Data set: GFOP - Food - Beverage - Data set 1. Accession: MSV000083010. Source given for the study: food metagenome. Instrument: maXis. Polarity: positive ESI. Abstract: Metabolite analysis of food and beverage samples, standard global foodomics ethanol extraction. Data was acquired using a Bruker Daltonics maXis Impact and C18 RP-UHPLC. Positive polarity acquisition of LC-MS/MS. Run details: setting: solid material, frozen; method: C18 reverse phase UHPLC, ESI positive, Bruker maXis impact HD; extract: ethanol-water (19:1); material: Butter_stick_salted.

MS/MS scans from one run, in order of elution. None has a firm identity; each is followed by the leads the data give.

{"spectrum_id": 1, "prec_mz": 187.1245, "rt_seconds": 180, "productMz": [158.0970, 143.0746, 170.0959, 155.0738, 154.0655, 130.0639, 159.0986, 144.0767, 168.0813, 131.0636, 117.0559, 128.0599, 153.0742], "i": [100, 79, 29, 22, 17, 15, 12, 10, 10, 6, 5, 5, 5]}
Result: Fragments with one fitting formula: 158.0970 C11H12N+. Formula: undetermined. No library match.

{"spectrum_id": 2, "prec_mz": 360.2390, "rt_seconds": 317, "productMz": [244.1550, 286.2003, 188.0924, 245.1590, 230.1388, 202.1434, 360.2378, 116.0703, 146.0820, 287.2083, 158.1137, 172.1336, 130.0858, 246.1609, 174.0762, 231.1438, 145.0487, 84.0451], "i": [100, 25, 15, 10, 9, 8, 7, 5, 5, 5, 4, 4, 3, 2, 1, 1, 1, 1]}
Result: Candidate ion formulas, none certain: C18H34NO6+ 0.82. Under C18H34NO6+: peaks explained: 286.2003 C15H28NO4+, 244.1550 C12H22NO4+, 230.1388 C11H20NO4+, 202.1434 C10H20NO3+, 188.0924 C8H14NO4+, 146.0820 C6H12NO3+, 116.0703 C5H10NO2+. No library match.

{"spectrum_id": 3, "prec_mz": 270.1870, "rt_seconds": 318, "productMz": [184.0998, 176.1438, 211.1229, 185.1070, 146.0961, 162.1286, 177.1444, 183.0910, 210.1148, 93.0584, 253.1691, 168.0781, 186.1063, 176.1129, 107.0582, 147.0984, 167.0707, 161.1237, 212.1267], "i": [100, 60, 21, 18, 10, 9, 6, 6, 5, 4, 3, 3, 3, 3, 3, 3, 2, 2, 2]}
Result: Ion formula probably C18H24NO+. This scan alone may not settle the call. Some main peaks are unassigned, so the spectrum may be mixed.

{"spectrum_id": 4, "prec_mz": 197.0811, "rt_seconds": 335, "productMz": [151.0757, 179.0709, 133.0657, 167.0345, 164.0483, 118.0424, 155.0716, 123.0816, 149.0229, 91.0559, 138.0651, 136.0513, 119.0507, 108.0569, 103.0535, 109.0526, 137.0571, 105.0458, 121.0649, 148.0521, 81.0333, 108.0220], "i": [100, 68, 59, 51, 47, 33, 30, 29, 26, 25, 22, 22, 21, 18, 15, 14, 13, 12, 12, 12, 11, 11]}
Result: Tentatively Xanthoxylin, COc1cc(O)c(C(C)=O)c(OC)c1 or a related isomer (C10H12O4, [M+H]+). (p = 0.57).
Peaks: 81.0333: C5H5O+ | 103.0535: C8H7+ (loss of C2H6O4) | 108.0569: C7H8O+• | 118.0424: C8H6O+• | 121.0649: C8H9O+ (loss of C2H4O3) | 123.0816: C8H11O+ (loss of C2H2O3) | 133.0657: C9H9O+ (loss of CH2O2 + H2O) | 136.0513: C8H8O2+• | 148.0521: C9H8O2+• | 149.0229: C8H5O3+ (loss of C2H8O) | 151.0757: C9H11O2+ (loss of CH2O2) | 167.0345: C8H7O4+ (loss of C2H6) | 179.0709: C10H11O3+ (loss of H2O)

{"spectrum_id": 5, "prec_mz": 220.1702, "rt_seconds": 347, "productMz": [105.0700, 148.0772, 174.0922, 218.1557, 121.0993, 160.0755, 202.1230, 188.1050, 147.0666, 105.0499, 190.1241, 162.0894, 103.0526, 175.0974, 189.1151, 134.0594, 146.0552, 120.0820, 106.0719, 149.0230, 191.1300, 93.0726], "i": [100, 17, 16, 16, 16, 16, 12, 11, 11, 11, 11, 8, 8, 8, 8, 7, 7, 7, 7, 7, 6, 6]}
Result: The ion is C14H22NO+.

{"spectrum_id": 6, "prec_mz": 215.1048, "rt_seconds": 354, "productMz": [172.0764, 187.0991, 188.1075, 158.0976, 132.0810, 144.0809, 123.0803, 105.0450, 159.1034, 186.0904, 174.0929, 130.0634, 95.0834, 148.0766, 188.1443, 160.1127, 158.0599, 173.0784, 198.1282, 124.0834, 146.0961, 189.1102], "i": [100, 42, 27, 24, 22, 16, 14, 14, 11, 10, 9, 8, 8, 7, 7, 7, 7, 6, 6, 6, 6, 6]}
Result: The ion is C12H16NaO2+. Another ion of the same compound would help confirm this. Some main peaks are unassigned, so the spectrum may be mixed.

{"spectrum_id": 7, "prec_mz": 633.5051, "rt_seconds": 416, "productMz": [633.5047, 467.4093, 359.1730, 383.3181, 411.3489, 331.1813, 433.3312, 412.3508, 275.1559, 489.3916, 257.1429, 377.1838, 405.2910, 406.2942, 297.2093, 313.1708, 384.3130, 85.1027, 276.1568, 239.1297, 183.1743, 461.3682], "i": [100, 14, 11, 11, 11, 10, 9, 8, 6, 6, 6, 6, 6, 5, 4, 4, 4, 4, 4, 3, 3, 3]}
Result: Ion formula probably C37H70NaO6+. This scan alone may not settle the call.

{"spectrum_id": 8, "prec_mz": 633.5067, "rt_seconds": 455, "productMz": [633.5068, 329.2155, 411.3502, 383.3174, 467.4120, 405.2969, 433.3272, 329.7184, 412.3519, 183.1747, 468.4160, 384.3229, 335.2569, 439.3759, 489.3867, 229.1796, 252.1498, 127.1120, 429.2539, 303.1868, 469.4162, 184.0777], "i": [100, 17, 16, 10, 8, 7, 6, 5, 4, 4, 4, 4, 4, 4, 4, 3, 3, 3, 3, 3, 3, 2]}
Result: Ion formula probably C37H70NaO6+.

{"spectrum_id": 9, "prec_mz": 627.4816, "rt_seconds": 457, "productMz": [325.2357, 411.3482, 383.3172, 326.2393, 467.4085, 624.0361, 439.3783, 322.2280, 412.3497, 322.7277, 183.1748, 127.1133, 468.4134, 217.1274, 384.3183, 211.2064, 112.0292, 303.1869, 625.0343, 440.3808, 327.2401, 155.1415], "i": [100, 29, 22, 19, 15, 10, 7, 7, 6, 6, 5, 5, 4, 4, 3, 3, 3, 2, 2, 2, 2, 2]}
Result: The ion is C34H68NaO8+. This scan alone may not settle the call. (p = 0.91).
Peaks: 183.1748: C12H23O+ | 325.2357: C17H34NaO4+ | 383.3172: C23H43O4+ | 411.3482: C25H47O4+

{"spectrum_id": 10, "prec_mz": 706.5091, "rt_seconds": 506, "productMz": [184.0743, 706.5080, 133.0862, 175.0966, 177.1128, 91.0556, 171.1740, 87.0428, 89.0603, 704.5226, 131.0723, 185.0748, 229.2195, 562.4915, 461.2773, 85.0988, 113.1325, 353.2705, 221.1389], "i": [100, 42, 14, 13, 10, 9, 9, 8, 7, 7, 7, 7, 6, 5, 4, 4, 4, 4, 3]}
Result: Fragments with one fitting formula: 133.0862 C6H13O3+, 89.0603 C4H9O2+. Formula: undetermined. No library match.

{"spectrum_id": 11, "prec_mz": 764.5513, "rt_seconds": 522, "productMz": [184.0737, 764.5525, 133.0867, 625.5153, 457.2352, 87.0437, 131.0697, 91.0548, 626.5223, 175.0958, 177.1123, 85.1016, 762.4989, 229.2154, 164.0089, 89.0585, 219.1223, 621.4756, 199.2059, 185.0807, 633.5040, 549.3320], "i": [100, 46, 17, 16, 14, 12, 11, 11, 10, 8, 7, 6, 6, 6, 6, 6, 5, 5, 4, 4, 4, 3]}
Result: Fragments with one fitting formula: 133.0867 C6H13O3+, 91.0548 C7H7+, 87.0437 C4H7O2+, 85.1016 C6H13+. Often a marker: 133.0867 (polyethylene glycol unit); isomers are possible. Formula: undetermined. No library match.

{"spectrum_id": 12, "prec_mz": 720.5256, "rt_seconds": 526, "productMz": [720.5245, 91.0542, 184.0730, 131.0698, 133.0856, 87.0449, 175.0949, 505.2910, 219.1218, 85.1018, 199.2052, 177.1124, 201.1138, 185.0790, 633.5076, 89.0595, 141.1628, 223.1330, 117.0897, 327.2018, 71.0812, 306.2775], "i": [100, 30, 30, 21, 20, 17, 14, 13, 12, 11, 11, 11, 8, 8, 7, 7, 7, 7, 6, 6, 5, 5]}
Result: Fragments with one fitting formula: 91.0542 C7H7+, 89.0595 C4H9O2+, 87.0449 C4H7O2+, 85.1018 C6H13+. Often a marker: 91.0542 (benzyl or tropylium), 89.0595 (polyethylene glycol unit); isomers are possible. Formula: undetermined. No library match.

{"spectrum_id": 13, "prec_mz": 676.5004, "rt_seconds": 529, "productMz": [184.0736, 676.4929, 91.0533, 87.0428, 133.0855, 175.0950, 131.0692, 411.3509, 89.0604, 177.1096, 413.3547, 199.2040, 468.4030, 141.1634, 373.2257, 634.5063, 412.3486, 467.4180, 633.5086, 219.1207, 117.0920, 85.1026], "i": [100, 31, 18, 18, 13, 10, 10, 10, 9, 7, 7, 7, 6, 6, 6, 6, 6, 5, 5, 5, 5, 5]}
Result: Fragments with one fitting formula: 141.1634 C10H21+, 89.0604 C4H9O2+. Formula: undetermined. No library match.

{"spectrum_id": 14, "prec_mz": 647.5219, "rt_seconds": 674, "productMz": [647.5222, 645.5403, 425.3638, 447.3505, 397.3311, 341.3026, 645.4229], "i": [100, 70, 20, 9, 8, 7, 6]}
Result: Ion formula probably C38H72NaO6+.

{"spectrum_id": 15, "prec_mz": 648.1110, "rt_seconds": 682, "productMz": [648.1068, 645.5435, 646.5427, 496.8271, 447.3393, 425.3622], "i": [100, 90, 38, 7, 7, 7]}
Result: Likely inorganic or metal-containing ion. (p = 0.65)

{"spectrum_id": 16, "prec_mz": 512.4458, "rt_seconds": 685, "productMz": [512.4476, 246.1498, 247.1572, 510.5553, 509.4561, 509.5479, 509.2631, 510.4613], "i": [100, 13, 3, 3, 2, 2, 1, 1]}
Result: Candidate ion formulas, none certain: C34H58NO2+ 0.28. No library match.
